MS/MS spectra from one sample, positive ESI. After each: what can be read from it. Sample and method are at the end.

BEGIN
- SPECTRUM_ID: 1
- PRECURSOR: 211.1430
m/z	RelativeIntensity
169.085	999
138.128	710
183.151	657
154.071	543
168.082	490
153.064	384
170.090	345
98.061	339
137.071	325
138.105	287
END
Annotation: Ion formula C11H19N2O2+; adduct and structure open. This scan alone may not settle the call. Observed at 163 s.

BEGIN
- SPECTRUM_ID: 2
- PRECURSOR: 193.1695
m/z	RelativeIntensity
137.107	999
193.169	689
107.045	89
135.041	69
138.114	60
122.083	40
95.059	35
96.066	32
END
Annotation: Best ion formula, uncertain: C12H21N2+. This spectrum alone may not be enough to confirm it. Estimated probability 0.60. Observed at 155 s.
Fragment ions: 137.107 C8H13N2+ (loss of C4H8); 193.169 C12H21N2+ precursor

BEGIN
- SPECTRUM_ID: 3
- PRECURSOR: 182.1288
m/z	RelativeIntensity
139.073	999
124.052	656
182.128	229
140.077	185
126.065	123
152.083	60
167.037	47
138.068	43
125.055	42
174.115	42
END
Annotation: C9H16N3O+; most likely C9H15N3O as [M+H]+. No structure assigned. This scan alone may not settle the call. Estimated probability 0.92. Observed at 162 s.
Fragment ions: 126.065 C5H8N3O+ (loss of C4H8); 182.128 C9H16N3O+ precursor

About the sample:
Source given for the study: animalia
Instrument: maXis
Preparation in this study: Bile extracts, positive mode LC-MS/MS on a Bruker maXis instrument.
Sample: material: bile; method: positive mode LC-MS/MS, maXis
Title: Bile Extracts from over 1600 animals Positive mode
